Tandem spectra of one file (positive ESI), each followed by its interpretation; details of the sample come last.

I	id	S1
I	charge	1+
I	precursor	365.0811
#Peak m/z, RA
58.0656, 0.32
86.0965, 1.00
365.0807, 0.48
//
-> Fragments with one fitting formula: 86.0965 C5H12N+, 58.0656 C3H8N+. Often a marker: 86.0965 (leucine or isoleucine immonium); isomers are possible. Candidate ion formulas, none certain: C18H19Cl2N2O2+, score 0.13. RT 1.7 min.

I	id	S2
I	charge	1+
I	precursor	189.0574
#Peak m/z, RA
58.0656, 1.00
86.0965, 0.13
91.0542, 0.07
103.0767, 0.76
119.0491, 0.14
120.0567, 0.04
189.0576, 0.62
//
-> Unassigned. RT 1.7 min.

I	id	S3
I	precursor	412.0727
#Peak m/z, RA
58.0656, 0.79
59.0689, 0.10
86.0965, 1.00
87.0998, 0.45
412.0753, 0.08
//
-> Fragments with one fitting formula: 86.0965 C5H12N+, 58.0656 C3H8N+. Often a marker: 86.0965 (leucine or isoleucine immonium); isomers are possible. RT 1.7 min.

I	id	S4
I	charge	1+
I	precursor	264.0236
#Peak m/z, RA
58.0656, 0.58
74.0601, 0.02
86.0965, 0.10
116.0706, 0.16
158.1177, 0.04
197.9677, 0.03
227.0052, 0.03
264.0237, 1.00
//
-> Fragments with one fitting formula: 58.0656 C3H8N+. RT 1.7 min.

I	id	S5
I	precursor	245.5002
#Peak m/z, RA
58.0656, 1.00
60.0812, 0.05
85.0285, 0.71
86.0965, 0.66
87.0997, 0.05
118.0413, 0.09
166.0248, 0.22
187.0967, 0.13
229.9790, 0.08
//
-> Not annotated. RT 1.7 min.

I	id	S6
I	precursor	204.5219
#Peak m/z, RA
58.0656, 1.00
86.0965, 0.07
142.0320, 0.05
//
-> Unassigned. RT 1.8 min.

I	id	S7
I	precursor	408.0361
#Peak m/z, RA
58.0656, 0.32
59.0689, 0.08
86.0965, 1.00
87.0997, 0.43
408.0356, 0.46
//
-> C15H25Br2N2O+; most likely C15H24Br2N2O as [M+H]+. No structure assigned. What was isolated is the M+1 isotope of that ion. RT 1.8 min.

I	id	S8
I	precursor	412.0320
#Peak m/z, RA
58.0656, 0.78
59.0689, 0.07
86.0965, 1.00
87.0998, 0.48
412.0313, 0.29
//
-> Fragments with one fitting formula: 86.0965 C5H12N+, 58.0656 C3H8N+. Often a marker: 86.0965 (leucine or isoleucine immonium); isomers are possible. RT 1.8 min.

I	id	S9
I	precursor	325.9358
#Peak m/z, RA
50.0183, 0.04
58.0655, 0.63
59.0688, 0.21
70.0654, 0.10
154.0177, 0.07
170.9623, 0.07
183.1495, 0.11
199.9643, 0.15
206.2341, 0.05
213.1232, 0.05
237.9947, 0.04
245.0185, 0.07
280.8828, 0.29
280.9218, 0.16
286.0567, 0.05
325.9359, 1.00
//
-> Fragments with one fitting formula: 70.0654 C4H8N+, 58.0655 C3H8N+. Often a marker: 70.0654 (proline immonium); isomers are possible. RT 1.8 min.

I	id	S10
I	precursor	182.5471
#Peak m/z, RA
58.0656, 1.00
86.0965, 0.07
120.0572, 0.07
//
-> No annotation. RT 1.8 min.

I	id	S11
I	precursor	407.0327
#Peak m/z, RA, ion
58.0656, 0.26, C3H8N+
86.0965, 1.00, C5H12N+
407.0326, 0.34, precursor
//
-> C15H25Br2N2O+; most likely C15H24Br2N2O as [M+H]+. No structure assigned. Likely class: Benzene and substituted derivatives. RT 1.8 min.
Structure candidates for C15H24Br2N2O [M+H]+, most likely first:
46% Aplysamine-1, CN(C)CCCOc1c(Br)cc(CCN(C)C)cc1Br
3% CNCCCc1cc(Br)c(OCCCN(C)C)c(Br)c1 (in silico)
51% other

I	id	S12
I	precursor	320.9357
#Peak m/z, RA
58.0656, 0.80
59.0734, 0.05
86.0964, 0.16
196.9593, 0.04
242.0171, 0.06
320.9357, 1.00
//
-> Candidate ion formulas, none certain: C9H10BrN2O2S2+, score 0.64. If right, neutral C9H9BrN2O2S2, [M+H]+. If C9H10BrN2O2S2+: assigned ions: 196.9593 C8H6BrO+, 58.0656 C3H8N+. RT 1.8 min.

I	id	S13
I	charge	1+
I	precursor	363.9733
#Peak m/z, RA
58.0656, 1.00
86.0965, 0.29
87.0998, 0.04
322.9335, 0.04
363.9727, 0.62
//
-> Fragments with one fitting formula: 86.0965 C5H12N+, 58.0656 C3H8N+. Often a marker: 86.0965 (leucine or isoleucine immonium); isomers are possible. Candidate ion formulas, none certain: C16H12BrClNO2+, score 0.84. If right, neutral C16H11BrClNO2, [M+H]+. RT 1.8 min.

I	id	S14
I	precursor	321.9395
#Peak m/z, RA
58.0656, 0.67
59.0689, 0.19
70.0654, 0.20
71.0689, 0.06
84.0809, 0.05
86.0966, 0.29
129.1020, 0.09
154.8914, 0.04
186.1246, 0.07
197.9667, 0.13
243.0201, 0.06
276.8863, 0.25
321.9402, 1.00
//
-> Fragments with one fitting formula: 86.0966 C5H12N+, 84.0809 C5H10N+, 70.0654 C4H8N+, 58.0656 C3H8N+. Often a marker: 86.0966 (leucine or isoleucine immonium), 70.0654 (proline immonium); isomers are possible. RT 1.8 min.

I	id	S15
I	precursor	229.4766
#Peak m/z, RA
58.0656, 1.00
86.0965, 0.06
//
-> No confident match or formula. RT 1.8 min.

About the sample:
Source given for the study: environmental samples
Instrument: Q Exactive
Method: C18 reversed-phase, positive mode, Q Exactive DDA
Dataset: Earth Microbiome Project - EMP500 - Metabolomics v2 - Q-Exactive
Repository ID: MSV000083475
